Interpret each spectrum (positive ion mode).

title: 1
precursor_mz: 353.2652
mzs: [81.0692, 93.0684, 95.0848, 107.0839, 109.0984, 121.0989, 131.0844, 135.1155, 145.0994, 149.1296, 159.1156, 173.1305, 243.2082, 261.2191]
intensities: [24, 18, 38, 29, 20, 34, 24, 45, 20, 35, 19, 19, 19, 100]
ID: The ion is C21H37O4+. Class: Fatty Acyls. This scan alone may not settle the call. Elutes at 6.9 min.
Assigned peaks: 261.2191 C18H29O+ (loss of C3H8O3); 243.2082 C18H27+; 173.1305 C13H17+; 159.1156 C12H15+; 145.0994 C11H13+; 135.1155 C10H15+; 131.0844 C10H11+; 121.0989 C9H13+; 107.0839 C8H11+; 95.0848 C7H11+; 93.0684 C7H9+; 81.0692 C6H9+

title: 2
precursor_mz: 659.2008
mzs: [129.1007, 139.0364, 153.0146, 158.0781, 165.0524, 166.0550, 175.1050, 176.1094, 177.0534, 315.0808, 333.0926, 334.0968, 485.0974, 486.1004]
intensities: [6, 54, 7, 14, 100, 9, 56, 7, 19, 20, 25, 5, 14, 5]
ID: Best ion formula, uncertain: C31H35N2O14+. This scan alone may not settle the call. Elutes at 3.8 min.
Assigned peaks: 485.0974 C19H21N2O13+; 177.0534 C10H9O3+; 175.1050 C7H15N2O3+; 165.0524 C9H9O3+; 153.0146 C2H5N2O6+; 129.1007 C6H13N2O+

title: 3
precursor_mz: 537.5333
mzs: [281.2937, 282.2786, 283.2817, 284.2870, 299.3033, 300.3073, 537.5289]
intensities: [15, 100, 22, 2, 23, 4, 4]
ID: [M+H]+ of C34H68N2O2; a weak lead is N-[2-(hexadecanoylamino)ethyl]hexadecanamide, CCCCCCCCCCCCCCCC(=O)NCCNC(=O)CCCCCCCCCCCCCCC or something close to it. Class: Fatty Acyls. Elutes at 12.0 min.
Assigned peaks: 537.5289 C34H69N2O2+ precursor; 299.3033 C18H39N2O+; 282.2786 C18H36NO+; 281.2937 C18H37N2+
Ranked candidates for C34H68N2O2 [M+H]+: N-[2-(hexadecanoylamino)ethyl]hexadecanamide, CCCCCCCCCCCCCCCC(=O)NCCNC(=O)CCCCCCCCCCCCCCC, p=68%; other, p=32%

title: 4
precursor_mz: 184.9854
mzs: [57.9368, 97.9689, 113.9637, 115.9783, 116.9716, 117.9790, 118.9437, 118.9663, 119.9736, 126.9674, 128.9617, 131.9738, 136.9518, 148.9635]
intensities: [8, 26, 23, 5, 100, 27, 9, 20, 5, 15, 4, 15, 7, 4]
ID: Reads as inorganic or metal-containing ion. Elutes at 13.2 min.

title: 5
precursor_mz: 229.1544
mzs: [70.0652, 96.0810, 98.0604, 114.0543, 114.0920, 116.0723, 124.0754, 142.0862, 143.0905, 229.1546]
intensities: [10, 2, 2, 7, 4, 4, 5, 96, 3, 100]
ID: [M]+ of C11H21N2O3; best candidate, uncertain: Tmap, CC(C(=O)N1CCCC1C(=O)[O-])[N+](C)(C)C. Elutes at 0.4 min.
Assigned peaks: 229.1546 C11H21N2O3+ precursor; 142.0862 C7H12NO2+ (loss of C4H9NO); 124.0754 C7H10NO+; 114.0543 C5H8NO2+; 70.0652 C4H8N+
Ranked candidates: Tmap, CC(C(=O)N1CCCC1C(=O)[O-])[N+](C)(C)C as [M]+, p=69%; C[N+](C)(C)CCC(=O)N1CCCC1C(=O)O as [M]+ (in silico), p=3%; other, p=28%

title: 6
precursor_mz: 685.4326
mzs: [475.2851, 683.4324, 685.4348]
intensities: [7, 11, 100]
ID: The ion is C42H63NaO4P+. This ion alone may not settle the call. Elutes at 11.9 min.

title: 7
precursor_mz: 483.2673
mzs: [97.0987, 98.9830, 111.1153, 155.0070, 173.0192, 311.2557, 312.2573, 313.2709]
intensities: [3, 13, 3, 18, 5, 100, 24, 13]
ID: Tentatively the lipid LPG 16:1 (C22H43O9P, [M+H]+). Elutes at 7.0 min.
Assigned peaks: 313.2709 C19H37O3+; 311.2557 C19H35O3+; 173.0192 C3H10O6P+; 98.9830 H4O4P+

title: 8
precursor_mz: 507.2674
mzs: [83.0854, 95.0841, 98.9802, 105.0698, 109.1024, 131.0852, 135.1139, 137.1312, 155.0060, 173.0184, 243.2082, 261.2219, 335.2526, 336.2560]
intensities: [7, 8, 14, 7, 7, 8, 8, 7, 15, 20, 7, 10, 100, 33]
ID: The ion is C24H44O9P+. Elutes at 6.6 min.

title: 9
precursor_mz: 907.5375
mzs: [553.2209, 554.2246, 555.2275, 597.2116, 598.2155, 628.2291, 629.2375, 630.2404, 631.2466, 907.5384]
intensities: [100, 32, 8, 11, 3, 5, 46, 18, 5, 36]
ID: Best ion formula, uncertain: C55H72N4NaO6+. Elutes at 13.0 min.
Assigned peaks: 907.5384 C55H72N4NaO6+ precursor; 597.2116 C34H30N4NaO5+
Ranked candidates for C55H72N4O6 [M+Na]+: Pheophytin-b, C=Cc1c(C)c2cc3nc(c4c5[nH]c(cc6nc(cc1[nH]2)C(C=O)=C6CC)c(C)c5C(=O)C4C(=O)OC)C(CCC(=O)OCC=C(C)CCCC(C)CCCC(C)CCCC(C)C)C3C, p=13%; other, p=87%

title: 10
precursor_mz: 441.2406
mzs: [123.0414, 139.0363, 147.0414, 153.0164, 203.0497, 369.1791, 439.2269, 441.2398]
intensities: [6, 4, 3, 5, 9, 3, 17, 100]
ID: C21H38NaO8+; most likely C21H38O8 as [M+Na]+. No structure assigned. Elutes at 4.4 min.

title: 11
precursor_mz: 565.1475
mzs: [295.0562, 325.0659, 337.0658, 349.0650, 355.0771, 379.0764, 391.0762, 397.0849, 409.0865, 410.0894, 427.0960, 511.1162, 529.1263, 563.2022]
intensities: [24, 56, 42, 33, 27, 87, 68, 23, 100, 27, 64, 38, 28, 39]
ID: Best ion formula, uncertain: C26H29O14+. Class: Flavonoids. This scan alone may not settle the call. Elutes at 3.5 min.
Assigned peaks: 529.1263 C26H25O12+ (loss of 2 H2O); 511.1162 C26H23O11+ (loss of 3 H2O); 427.0960 C22H19O9+; 355.0771 C19H15O7+; 337.0658 C19H13O6+; 325.0659 C18H13O6+; 295.0562 C17H11O5+

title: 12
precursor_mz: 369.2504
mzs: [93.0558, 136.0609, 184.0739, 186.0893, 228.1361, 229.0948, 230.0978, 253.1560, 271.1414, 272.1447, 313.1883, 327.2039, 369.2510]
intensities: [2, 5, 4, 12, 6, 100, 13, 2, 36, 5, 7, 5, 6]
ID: Likely 1-tert-butyl-3-[4-phenoxy-2,6-di(propan-2-yl)phenyl]urea, CC(C)c1cc(Oc2ccccc2)cc(C(C)C)c1NC(=O)NC(C)(C)C (C23H32N2O2, [M+H]+). Class: Benzene and substituted derivatives. Elutes at 7.7 min.
Assigned peaks: 369.2510 C23H33N2O2+ precursor; 327.2039 C20H27N2O2+ (loss of C3H6); 313.1883 C19H25N2O2+ (piece *NC(=O)Nc1c(C(C)C)cc(Oc2ccccc2)cc1C(C)C); 271.1414 C16H19N2O2+ (loss of C7H14); 229.0948 C13H13N2O2+; 228.1361 C15H18NO+; 186.0893 C12H12NO+
Ranked candidates for C23H32N2O2 [M+H]+: 1-tert-butyl-3-[4-phenoxy-2,6-di(propan-2-yl)phenyl]urea, CC(C)c1cc(Oc2ccccc2)cc(C(C)C)c1NC(=O)NC(C)(C)C, p=75%; other, p=25%

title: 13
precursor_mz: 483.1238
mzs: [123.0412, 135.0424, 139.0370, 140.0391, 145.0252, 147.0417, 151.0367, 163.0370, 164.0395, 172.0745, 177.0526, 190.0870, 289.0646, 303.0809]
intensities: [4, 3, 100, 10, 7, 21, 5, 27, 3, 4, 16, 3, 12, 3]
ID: [M+H]+ of C25H22O10; a weak lead is Epigallocatechin-3-O-ferulate, COc1cc(C=CC(=O)OC2Cc3c(O)cc(O)cc3OC2c2cc(O)c(O)c(O)c2)ccc1O or something close to it. Class: Flavonoids. Elutes at 4.2 min.
Assigned peaks: 177.0526 C10H9O3+; 163.0370 C9H7O3+; 151.0367 C8H7O3+; 147.0417 C9H7O2+; 139.0370 C7H7O3+
Ranked candidates for C25H22O10 [M+H]+: Epigallocatechin-3-O-ferulate, COc1cc(C=CC(=O)OC2Cc3c(O)cc(O)cc3OC2c2cc(O)c(O)c(O)c2)ccc1O, p=36%; other, p=64%

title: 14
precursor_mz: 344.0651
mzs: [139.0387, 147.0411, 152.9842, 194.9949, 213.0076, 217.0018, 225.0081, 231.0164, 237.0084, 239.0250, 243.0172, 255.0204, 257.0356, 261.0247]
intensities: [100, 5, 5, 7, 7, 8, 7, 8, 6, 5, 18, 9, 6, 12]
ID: Not annotated. Elutes at 1.6 min.

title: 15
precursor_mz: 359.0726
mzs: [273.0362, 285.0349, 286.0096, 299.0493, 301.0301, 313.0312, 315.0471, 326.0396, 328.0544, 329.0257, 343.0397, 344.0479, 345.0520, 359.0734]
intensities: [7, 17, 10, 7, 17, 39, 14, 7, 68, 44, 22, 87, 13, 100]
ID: Ranked ion formulas (unconfirmed): C16H16NaO8+ (score 0.27, explains 92%). Mass differences fit C2H6O to 313.0312. Elutes at 5.9 min.

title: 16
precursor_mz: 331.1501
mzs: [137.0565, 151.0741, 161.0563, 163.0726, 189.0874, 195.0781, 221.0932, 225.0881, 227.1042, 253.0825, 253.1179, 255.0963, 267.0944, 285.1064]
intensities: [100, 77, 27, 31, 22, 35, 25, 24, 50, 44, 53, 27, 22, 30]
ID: Mass differences fit C2H6O to 285.1064. Elutes at 3.8 min.

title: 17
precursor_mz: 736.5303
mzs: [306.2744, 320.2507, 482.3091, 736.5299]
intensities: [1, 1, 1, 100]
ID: Tentatively the lipid HexCer 34:2;O3 (C40H75NO9, [M+Na]+). This ion alone may not settle the call. Elutes at 10.0 min.

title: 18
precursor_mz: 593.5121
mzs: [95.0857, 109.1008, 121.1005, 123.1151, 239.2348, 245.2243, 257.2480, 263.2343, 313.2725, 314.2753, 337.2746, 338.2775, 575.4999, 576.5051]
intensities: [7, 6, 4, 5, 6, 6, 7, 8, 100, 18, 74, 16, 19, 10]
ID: Best ion formula, uncertain: C37H69O5+. Elutes at 10.6 min.
Assigned peaks: 575.4999 C37H67O4+ (loss of H2O); 337.2746 C21H37O3+; 313.2725 C19H37O3+; 263.2343 C18H31O+; 257.2480 C16H33O2+; 245.2243 C18H29+; 239.2348 C16H31O+; 123.1151 C9H15+; 121.1005 C9H13+; 109.1008 C8H13+; 95.0857 C7H11+

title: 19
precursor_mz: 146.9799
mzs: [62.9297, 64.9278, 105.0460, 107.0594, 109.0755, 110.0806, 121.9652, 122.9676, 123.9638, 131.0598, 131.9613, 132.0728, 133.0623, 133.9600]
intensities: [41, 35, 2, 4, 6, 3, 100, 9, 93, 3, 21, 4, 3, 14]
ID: Reads as inorganic or metal-containing ion. Elutes at 13.1 min.

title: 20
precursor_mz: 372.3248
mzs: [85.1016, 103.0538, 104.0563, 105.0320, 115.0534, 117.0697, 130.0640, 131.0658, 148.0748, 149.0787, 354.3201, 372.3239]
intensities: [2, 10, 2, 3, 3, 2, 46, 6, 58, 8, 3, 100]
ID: C25H42NO+; most likely C25H41NO as [M+H]+. No structure assigned. Elutes at 9.6 min.
Assigned peaks: 372.3239 C25H42NO+ precursor; 148.0748 C9H10NO+; 130.0640 C9H8N+; 115.0534 C9H7+; 105.0320 C7H5O+; 103.0538 C8H7+
Ranked candidates for C25H41NO [M+H]+: N-hexadecyl-3-phenylprop-2-enamide, CCCCCCCCCCCCCCCCNC(=O)C=Cc1ccccc1, p=21%; CCCCCCCCCCCCCCCC[N+]([O-])=CC=Cc1ccccc1 (in silico), p=15%; other, p=64%

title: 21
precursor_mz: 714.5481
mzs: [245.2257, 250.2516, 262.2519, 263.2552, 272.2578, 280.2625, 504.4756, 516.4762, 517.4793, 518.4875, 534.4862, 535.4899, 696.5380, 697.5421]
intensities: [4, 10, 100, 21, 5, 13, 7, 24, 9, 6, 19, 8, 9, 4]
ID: Tentatively the lipid HexCer 34:2;O3 (C40H75NO9, [M+H]+). Elutes at 9.9 min.
Assigned peaks: 696.5380 C40H74NO8+ (loss of H2O); 534.4862 C34H64NO3+; 518.4875 C34H64NO2+; 516.4762 C34H62NO2+; 504.4756 C33H62NO2+; 280.2625 C18H34NO+; 272.2578 C16H34NO2+; 262.2519 C18H32N+; 250.2516 C17H32N+; 245.2257 C18H29+

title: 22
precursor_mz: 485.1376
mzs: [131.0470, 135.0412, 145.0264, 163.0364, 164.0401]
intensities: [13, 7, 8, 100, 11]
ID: [M+H]+ of C25H24O10; a weak lead is O=C(C=Cc1ccccc1)OC1CC(O)(C(=O)O)CC(OC(=O)C=Cc2ccc(O)c(O)c2)C1O or something close to it. Class: Organooxygen compounds. Elutes at 4.8 min.
Assigned peaks: 163.0364 C9H7O3+; 145.0264 C9H5O2+; 131.0470 C9H7O+
Ranked candidates for C25H24O10 [M+H]+: O=C(C=Cc1ccccc1)OC1CC(O)(C(=O)O)CC(OC(=O)C=Cc2ccc(O)c(O)c2)C1O, p=36%; O=C(C=Cc1ccc(O)c(O)c1)OC1CC(O)(C(=O)O)CC(O)C1OC(=O)C=Cc1ccccc1 (in silico), p=6%; O=C(C=Cc1ccccc1)OC1CC(O)(C(=O)O)CC(O)C1OC(=O)C=Cc1ccc(O)c(O)c1 (in silico), p=6%; other, p=52%

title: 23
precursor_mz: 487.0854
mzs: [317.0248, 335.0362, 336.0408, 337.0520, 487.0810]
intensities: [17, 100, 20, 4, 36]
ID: Best ion formula, uncertain: C21H20NaO12+. Elutes at 0.6 min.

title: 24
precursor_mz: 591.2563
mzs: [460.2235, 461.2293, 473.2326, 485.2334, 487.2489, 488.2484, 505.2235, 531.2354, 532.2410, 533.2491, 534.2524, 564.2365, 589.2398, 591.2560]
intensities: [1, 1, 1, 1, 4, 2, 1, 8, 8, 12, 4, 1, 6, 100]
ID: Mass differences fit C2H4O2 to 531.2354. Elutes at 8.8 min.

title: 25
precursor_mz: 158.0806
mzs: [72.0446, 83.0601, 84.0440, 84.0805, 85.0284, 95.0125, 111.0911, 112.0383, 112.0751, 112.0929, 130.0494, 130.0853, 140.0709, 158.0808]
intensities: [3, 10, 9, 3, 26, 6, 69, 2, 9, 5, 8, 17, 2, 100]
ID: The ion is C7H12NO3+. Elutes at 0.3 min.

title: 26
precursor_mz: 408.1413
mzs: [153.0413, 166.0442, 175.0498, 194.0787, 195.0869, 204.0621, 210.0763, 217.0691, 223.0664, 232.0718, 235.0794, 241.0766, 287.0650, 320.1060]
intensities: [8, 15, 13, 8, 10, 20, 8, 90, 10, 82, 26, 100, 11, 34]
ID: Ranked ion formulas (unconfirmed): C15H26N3O8S+ (score 0.09, explains 100%). Elutes at 2.1 min.

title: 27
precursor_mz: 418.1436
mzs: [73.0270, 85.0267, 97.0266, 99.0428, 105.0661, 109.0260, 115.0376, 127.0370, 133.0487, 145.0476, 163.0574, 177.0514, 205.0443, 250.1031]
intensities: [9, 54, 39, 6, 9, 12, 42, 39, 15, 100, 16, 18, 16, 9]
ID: Best ion formula, uncertain: C21H24NO8+. This scan alone may not settle the call. Elutes at 3.5 min.
Assigned peaks: 145.0476 C6H9O4+; 133.0487 C5H9O4+; 127.0370 C6H7O3+; 115.0376 C5H7O3+; 99.0428 C5H7O2+; 97.0266 C5H5O2+; 85.0267 C4H5O2+; 73.0270 C3H5O2+

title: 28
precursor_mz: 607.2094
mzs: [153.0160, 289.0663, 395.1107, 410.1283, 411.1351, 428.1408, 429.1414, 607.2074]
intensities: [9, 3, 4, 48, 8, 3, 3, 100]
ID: C31H36NaO11+; most likely C31H36O11 as [M+Na]+. No structure assigned. Class: Furanoid lignans. Elutes at 4.9 min.
Ranked candidates for C31H36O11 [M+Na]+: buddlenol B, COc1cc(C(O)C(CO)Oc2c(OC)cc(C3Oc4c(OC)cc(C=CCO)cc4C3CO)cc2OC)ccc1O, p=25%; Hedyotol C, COc1cc(C(O)C(CO)Oc2c(OC)cc(C3OCC4C(c5ccc(O)c(OC)c5)OCC34)cc2OC)ccc1O, p=23%; other, p=52%

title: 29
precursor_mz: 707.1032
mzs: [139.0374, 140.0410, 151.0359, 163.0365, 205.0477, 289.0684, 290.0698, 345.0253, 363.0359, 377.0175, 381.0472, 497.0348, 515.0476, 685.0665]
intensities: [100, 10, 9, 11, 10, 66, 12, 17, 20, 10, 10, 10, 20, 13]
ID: Ranked ion formulas (unconfirmed): C28H28NaO20+ (score 0.13, explains 91%). Elutes at 3.3 min.

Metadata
Source given for the study: food fermentation metagenome
Mass spectrometer: maXis
Preparation in this study: Standard ethanol extraction of foods; C18 reversed-phase UHPLC on Bruker maXis Impact QTOF, positive polarity data-dependent MS/MS.
Material: plant
Extract: ethanol
Method: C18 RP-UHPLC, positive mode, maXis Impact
Food item: Pear & Pomegranate
Study: GFOP - Food - Plate6 chocolate tea egg
